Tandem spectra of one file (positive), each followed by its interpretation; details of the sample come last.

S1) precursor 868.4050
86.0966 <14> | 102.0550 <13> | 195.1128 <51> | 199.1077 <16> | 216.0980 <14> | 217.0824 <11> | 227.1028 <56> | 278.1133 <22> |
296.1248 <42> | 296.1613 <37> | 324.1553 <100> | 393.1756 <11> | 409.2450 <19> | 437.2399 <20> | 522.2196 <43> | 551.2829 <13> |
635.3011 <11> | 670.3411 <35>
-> Likely formula C37H57N9O15 ([M+H]+, ion C37H58N9O15+). (p = 0.81). It comes off at 2.1 min.
Peaks: 199.1077: C9H15N2O3+ | 195.1128: C10H15N2O2+ | 102.0550: C4H8NO2+ | 86.0966: C5H12N+

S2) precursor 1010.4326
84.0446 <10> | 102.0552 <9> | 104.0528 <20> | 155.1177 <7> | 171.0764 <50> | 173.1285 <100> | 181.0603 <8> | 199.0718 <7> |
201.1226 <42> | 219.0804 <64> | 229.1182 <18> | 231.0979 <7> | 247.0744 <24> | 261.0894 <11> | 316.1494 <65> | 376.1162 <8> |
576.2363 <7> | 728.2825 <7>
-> Small ions: 171.0764 C7H11N2O3+, 102.0552 C4H8NO2+, 84.0446 C4H6NO+. It comes off at 2.2 min.

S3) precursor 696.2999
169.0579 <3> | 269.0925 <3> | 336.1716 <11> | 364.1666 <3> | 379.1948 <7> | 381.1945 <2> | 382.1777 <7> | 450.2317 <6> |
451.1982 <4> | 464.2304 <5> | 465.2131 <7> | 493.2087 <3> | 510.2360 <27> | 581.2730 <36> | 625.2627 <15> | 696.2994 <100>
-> Likely formula C28H47N7O10S ([M+Na]+, ion C28H47N7NaO10S+). Class: Polypeptides. (p = 0.79). It comes off at 2.2 min.
Peaks: 696.2994: C28H47N7NaO10S+ precursor | 169.0579: C5H10N2NaO3+

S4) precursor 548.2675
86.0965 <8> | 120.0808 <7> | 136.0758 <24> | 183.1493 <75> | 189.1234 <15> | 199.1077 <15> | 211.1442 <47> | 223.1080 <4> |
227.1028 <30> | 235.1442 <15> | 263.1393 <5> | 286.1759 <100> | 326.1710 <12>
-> Likely formula C26H37N5O8 ([M+H]+, ion C26H38N5O8+). (p = 0.77). It comes off at 2.2 min.
Peaks: 326.1710: C15H24N3O5+ | 286.1759: C13H24N3O4+ | 263.1393: C14H19N2O3+ | 235.1442: C13H19N2O2+ | 227.1028: C10H15N2O4+ | 223.1080: C11H15N2O3+ | 211.1442: C11H19N2O2+ | 199.1077: C9H15N2O3+ | 189.1234: C8H17N2O3+ | 183.1493: C10H19N2O+ | 136.0758: C8H10NO+ | 120.0808: C8H10N+ | 86.0965: C5H12N+

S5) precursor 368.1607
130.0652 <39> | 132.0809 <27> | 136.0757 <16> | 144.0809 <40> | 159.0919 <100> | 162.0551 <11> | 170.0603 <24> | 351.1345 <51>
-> [M+H]+ of C20H21N3O4; probably Tryptophyltyrosine, NC(Cc1c[nH]c2ccccc12)C(=O)NC(Cc1ccc(O)cc1)C(=O)O or a near isomer. Class: Carboxylic acids and derivatives. (p = 0.72). It comes off at 2.2 min.
Structure candidates for C20H21N3O4 [M+H]+, most likely first: Tryptophyltyrosine, NC(Cc1c[nH]c2ccccc12)C(=O)NC(Cc1ccc(O)cc1)C(=O)O 72% | YW dipeptide, NC(Cc1ccc(O)cc1)C(=O)NC(Cc1c[nH]c2ccccc12)C(=O)O 4% | none of these 24%
Peaks: 351.1345: C20H19N2O4+ | 170.0603: C11H8NO+ | 162.0551: C9H8NO2+ | 159.0919: C10H11N2+ | 144.0809: C10H10N+ | 136.0757: C8H10NO+ | 132.0809: C9H10N+ | 130.0652: C9H8N+

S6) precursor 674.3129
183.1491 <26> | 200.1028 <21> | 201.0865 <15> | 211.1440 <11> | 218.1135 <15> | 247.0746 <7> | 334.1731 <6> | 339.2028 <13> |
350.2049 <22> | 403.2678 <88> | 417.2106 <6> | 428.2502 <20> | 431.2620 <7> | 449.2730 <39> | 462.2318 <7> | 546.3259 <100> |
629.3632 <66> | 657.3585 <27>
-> Tentative composition C28H48N7O10S+. (p = 0.56). It comes off at 2.2 min.
Peaks: 334.1731: C12H24N5O6+ | 218.1135: C8H16N3O4+ | 211.1440: C11H19N2O2+ | 201.0865: C8H13N2O4+ | 200.1028: C8H14N3O3+ | 183.1491: C10H19N2O+

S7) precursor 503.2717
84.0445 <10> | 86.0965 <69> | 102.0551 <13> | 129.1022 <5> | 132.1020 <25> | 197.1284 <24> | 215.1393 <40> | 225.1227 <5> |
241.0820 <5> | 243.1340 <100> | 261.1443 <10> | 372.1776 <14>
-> [M+H]+ of C22H38N4O9; a weak lead is CC(C)CC(N)C(=O)NC(CCC(=O)O)C(=O)NC(CCC(=O)O)C(=O)NC(CC(C)C)C(=O)O or something close to it. Class: Polypeptides. (p = 0.52). It comes off at 2.2 min.
Structure candidates for C22H38N4O9 [M+H]+, most likely first: CC(C)CC(N)C(=O)NC(CCC(=O)O)C(=O)NC(CCC(=O)O)C(=O)NC(CC(C)C)C(=O)O 34% | none of these 66%
Peaks: 372.1776: C16H26N3O7+ | 261.1443: C11H21N2O5+ | 243.1340: C11H19N2O4+ | 241.0820: C10H13N2O5+ | 225.1227: C11H17N2O3+ | 215.1393: C10H19N2O3+ | 197.1284: C10H17N2O2+ | 132.1020: C6H14NO2+ | 129.1022: C6H13N2O+ | 102.0551: C4H8NO2+ | 86.0965: C5H12N+ | 84.0445: C4H6NO+

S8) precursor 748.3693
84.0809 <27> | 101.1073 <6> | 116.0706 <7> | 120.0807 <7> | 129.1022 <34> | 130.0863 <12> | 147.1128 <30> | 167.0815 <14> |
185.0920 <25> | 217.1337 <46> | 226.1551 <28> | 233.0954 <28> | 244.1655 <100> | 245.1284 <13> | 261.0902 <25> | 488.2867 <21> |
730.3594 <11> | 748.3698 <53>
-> [M+H]+ of C35H53N7O9S; probably CSCCC(NC(=O)C(N)CCC(=O)O)C(=O)N1CCCC1C(=O)NC(Cc1ccccc1)C(=O)N1CCCC1C(=O)NC(CCCCN)C(=O)O or a near isomer. Class: Polypeptides. (p = 0.78). It comes off at 2.2 min.
Structure candidates for C35H53N7O9S [M+H]+, most likely first: CSCCC(NC(=O)C(N)CCC(=O)O)C(=O)N1CCCC1C(=O)NC(Cc1ccccc1)C(=O)N1CCCC1C(=O)NC(CCCCN)C(=O)O 78% | none of these 22%
Peaks: 748.3698: C35H54N7O9S+ precursor | 730.3594: C35H52N7O8S+ | 245.1284: C14H17N2O2+ | 244.1655: C11H22N3O3+ | 226.1551: C11H20N3O2+ | 217.1337: C13H17N2O+ | 185.0920: C8H13N2O3+ | 167.0815: C8H11N2O2+ | 147.1128: C6H15N2O2+ | 130.0863: C6H12NO2+ | 129.1022: C6H13N2O+ | 120.0807: C8H10N+ | 116.0706: C5H10NO2+ | 101.1073: C5H13N2+ | 84.0809: C5H10N+

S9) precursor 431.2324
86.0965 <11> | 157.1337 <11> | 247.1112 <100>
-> [M+H]+ of C19H34N4O5S; a weak lead is CCC(C)C(NC(=O)C(C)N)C(=O)N1CCCC1C(=O)NC(CCSC)C(=O)O or something close to it. Class: Polypeptides. (p = 0.51). It comes off at 2.2 min.
Structure candidates for C19H34N4O5S [M+H]+, most likely first: CCC(C)C(NC(=O)C(C)N)C(=O)N1CCCC1C(=O)NC(CCSC)C(=O)O 35% | CSCCC(NC(=O)C1CCCN1C(=O)C(CC(C)C)NC(=O)C(C)N)C(=O)O 18% | none of these 47%
Peaks: 247.1112: C10H19N2O3S+ | 157.1337: C8H17N2O+ | 86.0965: C5H12N+

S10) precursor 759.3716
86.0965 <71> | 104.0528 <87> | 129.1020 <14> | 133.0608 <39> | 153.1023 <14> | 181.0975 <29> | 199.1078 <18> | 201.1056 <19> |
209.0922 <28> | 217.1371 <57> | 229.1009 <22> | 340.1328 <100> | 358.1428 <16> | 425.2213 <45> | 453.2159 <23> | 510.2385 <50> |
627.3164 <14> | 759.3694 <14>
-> Tentative composition C32H55N8O11S+. (p = 0.64). It comes off at 2.2 min.
Peaks: 759.3694: C32H55N8O11S+ precursor | 217.1371: C10H21N2OS+ | 153.1023: C8H13N2O+ | 133.0608: C4H9N2O3+ | 129.1020: C6H13N2O+ | 104.0528: C4H10NS+ | 86.0965: C5H12N+

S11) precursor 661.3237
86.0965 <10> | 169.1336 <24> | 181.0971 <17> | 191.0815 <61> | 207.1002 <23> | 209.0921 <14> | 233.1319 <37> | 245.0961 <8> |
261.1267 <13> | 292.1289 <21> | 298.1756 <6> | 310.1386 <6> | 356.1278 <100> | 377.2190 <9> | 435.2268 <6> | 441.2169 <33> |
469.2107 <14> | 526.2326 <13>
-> Small ions: 86.0965 C5H12N+. Tentative formulas, best first: C36H45N4O8+ (100% of fragment height). It comes off at 2.2 min.

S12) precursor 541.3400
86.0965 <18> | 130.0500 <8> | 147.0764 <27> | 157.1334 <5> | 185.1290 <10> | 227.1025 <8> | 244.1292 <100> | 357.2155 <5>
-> Small ions: 147.0764 C5H11N2O3+, 130.0500 C5H8NO3+, 86.0965 C5H12N+. Often a marker: 86.0965 (leucine or isoleucine immonium); isomers are possible. Tentative formulas, best first: C28H50N2O6P+ (97% of fragment height). It comes off at 2.3 min.

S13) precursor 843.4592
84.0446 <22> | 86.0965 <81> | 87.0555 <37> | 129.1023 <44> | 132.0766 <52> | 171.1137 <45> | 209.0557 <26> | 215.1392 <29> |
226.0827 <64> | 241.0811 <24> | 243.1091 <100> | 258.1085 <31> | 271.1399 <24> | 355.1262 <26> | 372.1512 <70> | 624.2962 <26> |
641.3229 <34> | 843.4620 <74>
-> Tentative composition C36H63N10O13+. This ion alone may not settle the call. (p = 0.65). It comes off at 2.3 min.
Peaks: 843.4620: C36H63N10O13+ precursor | 241.0811: C10H13N2O5+ | 215.1392: C10H19N2O3+ | 209.0557: C9H9N2O4+ | 171.1137: C8H15N2O2+ | 132.0766: C4H10N3O2+ | 129.1023: C6H13N2O+ | 87.0555: C3H7N2O+ | 86.0965: C5H12N+ | 84.0446: C4H6NO+

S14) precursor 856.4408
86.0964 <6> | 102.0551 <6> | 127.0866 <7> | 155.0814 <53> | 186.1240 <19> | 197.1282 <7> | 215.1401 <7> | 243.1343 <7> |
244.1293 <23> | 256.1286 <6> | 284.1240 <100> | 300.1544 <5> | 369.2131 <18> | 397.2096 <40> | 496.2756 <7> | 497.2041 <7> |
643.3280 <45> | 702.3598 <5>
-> Likely formula C37H61N9O14 ([M+H]+, ion C37H62N9O14+). Class: Carboxylic acids and derivatives. This scan alone may not settle the call. (p = 0.76). It comes off at 2.3 min.
Peaks: 256.1286: C11H18N3O4+ | 215.1401: C10H19N2O3+ | 197.1282: C10H17N2O2+ | 186.1240: C8H16N3O2+ | 155.0814: C7H11N2O2+ | 127.0866: C6H11N2O+ | 102.0551: C4H8NO2+ | 86.0964: C5H12N+

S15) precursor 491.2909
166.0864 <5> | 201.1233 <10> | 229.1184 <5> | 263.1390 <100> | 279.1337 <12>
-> Tentative formulas, best first: C30H39N2O4+ (100% of fragment height). Top candidate: [M+H]+ of C30H38N2O4. Assuming C30H39N2O4+: main product ions: 279.1337 C14H19N2O4+, 263.1390 C14H19N2O3+, 229.1184 C10H17N2O4+, 201.1233 C9H17N2O3+, 166.0864 C9H12NO2+. It comes off at 2.3 min.

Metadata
MS platform: Q Exactive
Medium: LB
Run type: medium control
Dataset: Pseud Bac timecourse
